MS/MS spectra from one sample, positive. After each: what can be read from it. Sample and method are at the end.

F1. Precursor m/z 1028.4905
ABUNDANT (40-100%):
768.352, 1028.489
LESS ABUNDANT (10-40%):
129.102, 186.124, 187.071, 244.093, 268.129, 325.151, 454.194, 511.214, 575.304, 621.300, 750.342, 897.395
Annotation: Small ions: 129.102 C6H13N2O+. Formula: undetermined. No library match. tR 162 s.

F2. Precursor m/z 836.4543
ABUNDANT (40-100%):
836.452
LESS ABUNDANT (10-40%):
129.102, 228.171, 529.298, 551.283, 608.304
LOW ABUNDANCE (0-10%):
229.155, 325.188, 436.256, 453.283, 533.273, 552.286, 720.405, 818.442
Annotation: Losses from the precursor: H2O to 818.442. Small ions: 129.102 C6H13N2O+. Formula: undetermined. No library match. tR 163 s.

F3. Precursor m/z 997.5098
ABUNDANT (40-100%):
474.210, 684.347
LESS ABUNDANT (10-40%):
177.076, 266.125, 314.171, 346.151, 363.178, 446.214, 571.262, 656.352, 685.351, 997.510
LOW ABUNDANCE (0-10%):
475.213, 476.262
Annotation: C46H69N12O13+; most likely C46H68N12O13 as [M+H]+. No structure assigned. Confidence 0.73. tR 163 s.
Chance of each structure for C46H68N12O13 [M+H]+: 8% CC(C)CC(NC(=O)C1CCCN1C(=O)C(CCC(N)=O)NC(=O)C(Cc1cnc[nH]1)NC(=O)C1CCCN1C(=O)C1CCC(=O)N1)C(=O)N1CCCC1C(=O)N1CCCC1C(=O)NC(C(=O)O)C(C)O (in silico); 3% CCC(C)C(NC(=O)C1CCCN1C(=O)C(CCC(N)=O)NC(=O)C(Cc1cnc[nH]1)NC(=O)C1CCCN1C(=O)C1CCC(=O)N1)C(=O)N1CCCC1C(=O)N1CCCC1C(=O)NC(C(=O)O)C(C)O (in silico); 89% not listed

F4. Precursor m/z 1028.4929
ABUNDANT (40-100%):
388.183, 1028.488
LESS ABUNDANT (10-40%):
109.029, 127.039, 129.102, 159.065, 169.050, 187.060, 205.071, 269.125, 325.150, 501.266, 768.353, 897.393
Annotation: Small ions: 129.102 C6H13N2O+, 127.039 C6H7O3+, 109.029 C6H5O2+. Formula: undetermined. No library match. tR 165 s.

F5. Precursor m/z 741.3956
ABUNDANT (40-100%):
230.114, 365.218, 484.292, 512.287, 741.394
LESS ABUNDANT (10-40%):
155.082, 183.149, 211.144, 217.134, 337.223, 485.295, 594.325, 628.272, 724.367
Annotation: Losses from the precursor: NH3 to 724.367. [M+H]+ of C36H52N8O9; a weak lead is CCC(C)C(NC(=O)C1CCCN1C(=O)CNC(=O)C1CCCN1C(=O)C(N)Cc1ccccc1)C(=O)N1CCCC1C(=O)NC(CC(N)=O)C(=O)O or something close to it. Confidence 0.55. tR 175 s.
Chance of each structure for C36H52N8O9 [M+H]+: 55% CCC(C)C(NC(=O)C1CCCN1C(=O)CNC(=O)C1CCCN1C(=O)C(N)Cc1ccccc1)C(=O)N1CCCC1C(=O)NC(CC(N)=O)C(=O)O; 3% CC(C)CC(NC(=O)C1CCCN1C(=O)CNC(=O)C1CCCN1C(=O)C(N)Cc1ccccc1)C(=O)N1CCCC1C(=O)NC(CC(N)=O)C(=O)O (in silico); 42% not listed

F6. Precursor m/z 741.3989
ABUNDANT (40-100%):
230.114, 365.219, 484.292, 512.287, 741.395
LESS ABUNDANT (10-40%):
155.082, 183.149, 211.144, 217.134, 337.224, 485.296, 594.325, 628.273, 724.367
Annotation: Small ions: 155.082 C7H11N2O2+. Formula: undetermined. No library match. tR 178 s.

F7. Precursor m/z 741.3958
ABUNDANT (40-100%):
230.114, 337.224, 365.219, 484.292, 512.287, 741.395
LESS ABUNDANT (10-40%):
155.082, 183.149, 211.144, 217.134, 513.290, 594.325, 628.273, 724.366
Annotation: [M+H]+ of C36H52N8O9; a weak lead is CCC(C)C(NC(=O)C1CCCN1C(=O)CNC(=O)C1CCCN1C(=O)C(N)Cc1ccccc1)C(=O)N1CCCC1C(=O)NC(CC(N)=O)C(=O)O or something close to it. Confidence 0.54. tR 178 s.
Chance of each structure for C36H52N8O9 [M+H]+: 54% CCC(C)C(NC(=O)C1CCCN1C(=O)CNC(=O)C1CCCN1C(=O)C(N)Cc1ccccc1)C(=O)N1CCCC1C(=O)NC(CC(N)=O)C(=O)O; 3% CC(C)CC(NC(=O)C1CCCN1C(=O)CNC(=O)C1CCCN1C(=O)C(N)Cc1ccccc1)C(=O)N1CCCC1C(=O)NC(CC(N)=O)C(=O)O (in silico); 43% not listed

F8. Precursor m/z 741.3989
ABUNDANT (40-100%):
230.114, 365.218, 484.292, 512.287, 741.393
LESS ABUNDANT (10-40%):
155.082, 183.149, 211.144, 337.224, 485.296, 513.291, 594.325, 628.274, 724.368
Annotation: Small ions: 155.082 C7H11N2O2+. Formula: undetermined. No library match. tR 183 s.

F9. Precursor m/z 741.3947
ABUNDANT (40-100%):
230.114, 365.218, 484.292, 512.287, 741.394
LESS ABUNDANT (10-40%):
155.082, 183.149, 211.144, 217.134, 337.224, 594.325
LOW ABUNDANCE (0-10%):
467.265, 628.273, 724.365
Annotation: [M+H]+ of C36H52N8O9; a weak lead is CCC(C)C(NC(=O)C1CCCN1C(=O)CNC(=O)C1CCCN1C(=O)C(N)Cc1ccccc1)C(=O)N1CCCC1C(=O)NC(CC(N)=O)C(=O)O or something close to it. Confidence 0.55. tR 184 s.
Chance of each structure for C36H52N8O9 [M+H]+: 55% CCC(C)C(NC(=O)C1CCCN1C(=O)CNC(=O)C1CCCN1C(=O)C(N)Cc1ccccc1)C(=O)N1CCCC1C(=O)NC(CC(N)=O)C(=O)O; 3% CC(C)CC(NC(=O)C1CCCN1C(=O)CNC(=O)C1CCCN1C(=O)C(N)Cc1ccccc1)C(=O)N1CCCC1C(=O)NC(CC(N)=O)C(=O)O (in silico); 42% not listed

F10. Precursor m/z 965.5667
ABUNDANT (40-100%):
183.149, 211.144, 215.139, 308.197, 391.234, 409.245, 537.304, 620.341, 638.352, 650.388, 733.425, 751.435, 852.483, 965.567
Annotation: C45H77N10O13+; most likely C45H76N10O13 as [M+H]+. No structure assigned. Class: Polypeptides. Confidence 0.85. tR 187 s.
Chance of each structure for C45H76N10O13 [M+H]+: 51% CCC(C)C(N)C(=O)N1CCCC1C(=O)N1CCCC1C(=O)NC(CC(C)C)C(=O)NC(C(=O)NC(CCC(N)=O)C(=O)NC(C(=O)N1CCCC1C(=O)NC(C(=O)O)C(C)C)C(C)O)C(C)O; 49% not listed

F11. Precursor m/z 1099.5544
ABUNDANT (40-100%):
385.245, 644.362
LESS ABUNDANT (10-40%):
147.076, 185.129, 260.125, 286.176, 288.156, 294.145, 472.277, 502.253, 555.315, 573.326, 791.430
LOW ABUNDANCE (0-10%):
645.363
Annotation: Small ions: 147.076 C5H11N2O3+. Formula: undetermined. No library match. tR 189 s.

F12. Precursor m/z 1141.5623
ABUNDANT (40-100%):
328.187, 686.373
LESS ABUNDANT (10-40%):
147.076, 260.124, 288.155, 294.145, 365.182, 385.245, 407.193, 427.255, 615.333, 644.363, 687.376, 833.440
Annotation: Small ions: 147.076 C5H11N2O3+. Formula: undetermined. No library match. tR 191 s.

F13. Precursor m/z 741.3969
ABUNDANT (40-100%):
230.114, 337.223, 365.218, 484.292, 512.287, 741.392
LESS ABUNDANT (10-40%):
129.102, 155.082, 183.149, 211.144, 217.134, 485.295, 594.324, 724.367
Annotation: [M+H]+ of C36H52N8O9; a weak lead is CCC(C)C(NC(=O)C1CCCN1C(=O)CNC(=O)C1CCCN1C(=O)C(N)Cc1ccccc1)C(=O)N1CCCC1C(=O)NC(CC(N)=O)C(=O)O or something close to it. Confidence 0.54. tR 191 s.
Chance of each structure for C36H52N8O9 [M+H]+: 54% CCC(C)C(NC(=O)C1CCCN1C(=O)CNC(=O)C1CCCN1C(=O)C(N)Cc1ccccc1)C(=O)N1CCCC1C(=O)NC(CC(N)=O)C(=O)O; 3% CC(C)CC(NC(=O)C1CCCN1C(=O)CNC(=O)C1CCCN1C(=O)C(N)Cc1ccccc1)C(=O)N1CCCC1C(=O)NC(CC(N)=O)C(=O)O (in silico); 43% not listed

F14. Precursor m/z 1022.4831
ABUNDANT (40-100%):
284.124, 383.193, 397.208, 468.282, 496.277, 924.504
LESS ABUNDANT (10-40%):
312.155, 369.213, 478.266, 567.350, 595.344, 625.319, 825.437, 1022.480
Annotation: Losses from the precursor: H3PO4 to 924.504. Formula: undetermined. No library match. tR 193 s.

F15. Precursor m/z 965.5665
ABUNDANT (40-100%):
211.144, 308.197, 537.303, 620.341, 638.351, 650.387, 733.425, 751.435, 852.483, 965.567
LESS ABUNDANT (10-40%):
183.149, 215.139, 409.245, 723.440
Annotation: C45H77N10O13+; most likely C45H76N10O13 as [M+H]+. No structure assigned. Class: Polypeptides. Confidence 0.85. tR 193 s.
Chance of each structure for C45H76N10O13 [M+H]+: 51% CCC(C)C(N)C(=O)N1CCCC1C(=O)N1CCCC1C(=O)NC(CC(C)C)C(=O)NC(C(=O)NC(CCC(N)=O)C(=O)NC(C(=O)N1CCCC1C(=O)NC(C(=O)O)C(C)C)C(C)O)C(C)O; 49% not listed

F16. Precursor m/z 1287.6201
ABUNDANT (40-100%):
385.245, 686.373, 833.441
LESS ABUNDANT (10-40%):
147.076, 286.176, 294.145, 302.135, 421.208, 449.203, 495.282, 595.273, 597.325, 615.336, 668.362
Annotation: Small ions: 147.076 C5H11N2O3+. Formula: undetermined. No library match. tR 196 s.

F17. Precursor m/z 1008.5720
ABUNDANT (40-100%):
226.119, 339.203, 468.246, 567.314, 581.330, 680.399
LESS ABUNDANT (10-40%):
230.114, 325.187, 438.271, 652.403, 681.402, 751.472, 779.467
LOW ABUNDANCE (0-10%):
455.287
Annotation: [M+H]+ of C46H77N11O14; a weak lead is CCC(C)C(NC(=O)C(CCC(=O)O)NC(=O)C(CC(C)C)NC(=O)C(CCC(N)=O)NC(=O)C1CCCN1C(=O)C(N)C(C)C)C(=O)NC(C(=O)N1CCCC1C(=O)NC(CC(N)=O)C(=O)O)C(C)C or something close to it. Confidence 0.51. tR 197 s.
Chance of each structure for C46H77N11O14 [M+H]+: 26% CCC(C)C(NC(=O)C(CCC(=O)O)NC(=O)C(CC(C)C)NC(=O)C(CCC(N)=O)NC(=O)C1CCCN1C(=O)C(N)C(C)C)C(=O)NC(C(=O)N1CCCC1C(=O)NC(CC(N)=O)C(=O)O)C(C)C; 74% not listed

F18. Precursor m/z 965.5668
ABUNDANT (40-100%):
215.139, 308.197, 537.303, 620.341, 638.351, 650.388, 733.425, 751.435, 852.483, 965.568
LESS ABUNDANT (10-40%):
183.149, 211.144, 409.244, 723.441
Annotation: C45H77N10O13+; most likely C45H76N10O13 as [M+H]+. No structure assigned. Class: Polypeptides. Confidence 0.85. tR 199 s.
Chance of each structure for C45H76N10O13 [M+H]+: 51% CCC(C)C(N)C(=O)N1CCCC1C(=O)N1CCCC1C(=O)NC(CC(C)C)C(=O)NC(C(=O)NC(CCC(N)=O)C(=O)NC(C(=O)N1CCCC1C(=O)NC(C(=O)O)C(C)C)C(C)O)C(C)O; 49% not listed

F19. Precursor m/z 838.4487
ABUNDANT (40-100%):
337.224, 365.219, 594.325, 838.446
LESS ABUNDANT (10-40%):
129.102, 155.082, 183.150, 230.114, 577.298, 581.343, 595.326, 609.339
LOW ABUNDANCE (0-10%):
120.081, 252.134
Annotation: [M+H]+ of C41H59N9O10; a weak lead is CCC(C)C(NC(=O)C1CCCN1C(=O)CNC(=O)C1CCCN1C(=O)C(Cc1ccccc1)NC(=O)C1CCCN1)C(=O)N1CCCC1C(=O)NC(CC(N)=O)C(=O)O or something close to it. Class: Peptidomimetics. Confidence 0.50. tR 199 s.
Chance of each structure for C41H59N9O10 [M+H]+: 50% CCC(C)C(NC(=O)C1CCCN1C(=O)CNC(=O)C1CCCN1C(=O)C(Cc1ccccc1)NC(=O)C1CCCN1)C(=O)N1CCCC1C(=O)NC(CC(N)=O)C(=O)O; 5% CC(C)CC(NC(=O)C1CCCN1C(=O)CNC(=O)C1CCCN1C(=O)C(Cc1ccccc1)NC(=O)C1CCCN1)C(=O)N1CCCC1C(=O)NC(CC(N)=O)C(=O)O (in silico); 45% not listed

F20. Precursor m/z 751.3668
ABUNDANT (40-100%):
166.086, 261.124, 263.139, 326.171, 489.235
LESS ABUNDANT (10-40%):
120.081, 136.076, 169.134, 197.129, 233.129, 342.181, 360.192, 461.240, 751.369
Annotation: Likely CC(C)C(NC(=O)C1CCCN1C(=O)C(N)Cc1ccc(O)cc1)C(=O)NC(CCC(=O)O)C(=O)N1CCCC1C(=O)NC(Cc1ccccc1)C(=O)O or a close isomer (C38H50N6O10, [M+H]+). Class: Carboxylic acids and derivatives. Confidence 0.79. tR 200 s.
Chance of each structure for C38H50N6O10 [M+H]+: 79% CC(C)C(NC(=O)C1CCCN1C(=O)C(N)Cc1ccc(O)cc1)C(=O)NC(CCC(=O)O)C(=O)N1CCCC1C(=O)NC(Cc1ccccc1)C(=O)O; 21% not listed

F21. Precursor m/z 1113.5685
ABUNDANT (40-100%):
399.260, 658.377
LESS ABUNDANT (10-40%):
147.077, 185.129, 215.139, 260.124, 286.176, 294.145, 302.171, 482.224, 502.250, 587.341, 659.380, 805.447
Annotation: Small ions: 147.077 C5H11N2O3+. Formula: undetermined. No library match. tR 203 s.

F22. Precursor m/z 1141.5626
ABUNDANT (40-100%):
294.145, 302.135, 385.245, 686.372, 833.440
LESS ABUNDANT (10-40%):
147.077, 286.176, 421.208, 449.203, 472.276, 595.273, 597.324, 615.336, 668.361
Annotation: Small ions: 147.077 C5H11N2O3+. Formula: undetermined. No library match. tR 204 s.

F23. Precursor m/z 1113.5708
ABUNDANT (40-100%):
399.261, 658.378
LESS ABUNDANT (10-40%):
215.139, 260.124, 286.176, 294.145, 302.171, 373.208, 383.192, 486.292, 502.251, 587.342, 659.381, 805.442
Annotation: Formula: undetermined. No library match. tR 204 s.

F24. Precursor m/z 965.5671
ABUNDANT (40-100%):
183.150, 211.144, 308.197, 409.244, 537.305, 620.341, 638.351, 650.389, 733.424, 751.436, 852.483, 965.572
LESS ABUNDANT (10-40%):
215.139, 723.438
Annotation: C45H77N10O13+; most likely C45H76N10O13 as [M+H]+. No structure assigned. Class: Polypeptides. Confidence 0.84. tR 204 s.
Chance of each structure for C45H76N10O13 [M+H]+: 51% CCC(C)C(N)C(=O)N1CCCC1C(=O)N1CCCC1C(=O)NC(CC(C)C)C(=O)NC(C(=O)NC(CCC(N)=O)C(=O)NC(C(=O)N1CCCC1C(=O)NC(C(=O)O)C(C)C)C(C)O)C(C)O; 49% not listed

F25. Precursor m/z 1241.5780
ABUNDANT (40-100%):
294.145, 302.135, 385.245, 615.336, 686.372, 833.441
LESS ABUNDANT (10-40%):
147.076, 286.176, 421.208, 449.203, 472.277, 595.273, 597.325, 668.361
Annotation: Small ions: 147.076 C5H11N2O3+. Formula: undetermined. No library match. tR 205 s.

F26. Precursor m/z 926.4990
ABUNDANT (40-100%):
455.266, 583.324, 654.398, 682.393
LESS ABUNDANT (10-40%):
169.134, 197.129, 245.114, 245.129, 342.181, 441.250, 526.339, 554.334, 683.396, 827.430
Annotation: [M+H]+ of C45H67N9O12; a weak lead is CCC(C)C(NC(=O)C(Cc1ccccc1)NC(=O)C1CCCN1C(=O)C1CCCN1C(=O)C(N)C(C)C)C(=O)NC(CCC(N)=O)C(=O)N1CCCC1C(=O)NC(CCC(=O)O)C(=O)O or something close to it. Confidence 0.51. tR 206 s.

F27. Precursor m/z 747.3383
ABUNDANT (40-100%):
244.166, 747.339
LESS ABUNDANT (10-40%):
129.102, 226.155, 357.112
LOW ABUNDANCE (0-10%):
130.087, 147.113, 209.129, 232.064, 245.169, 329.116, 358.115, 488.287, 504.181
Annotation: Small ions: 147.113 C6H15N2O2+, 129.102 C6H13N2O+. Formula: undetermined. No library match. tR 207 s.

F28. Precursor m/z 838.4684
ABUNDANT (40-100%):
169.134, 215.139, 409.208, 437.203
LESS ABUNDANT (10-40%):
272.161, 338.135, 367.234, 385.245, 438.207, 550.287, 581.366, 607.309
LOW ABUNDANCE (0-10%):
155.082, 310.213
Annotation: Best ion formula, uncertain: C38H64N9O12+. This ion alone may not settle the call. Confidence 0.81. tR 208 s.

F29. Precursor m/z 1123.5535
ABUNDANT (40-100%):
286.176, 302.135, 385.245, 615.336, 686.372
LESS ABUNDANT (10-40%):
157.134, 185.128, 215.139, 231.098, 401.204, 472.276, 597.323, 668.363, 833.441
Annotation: Small ions: 157.134 C8H17N2O+. Formula: undetermined. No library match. tR 210 s.

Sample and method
Species: Streptomyces sp.
Mass spectrometer: Q Exactive
Time: 14 days
Medium: ISP-2 agar
Extract: methanol
Method: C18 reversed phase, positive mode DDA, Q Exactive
Material: culture extract
Study: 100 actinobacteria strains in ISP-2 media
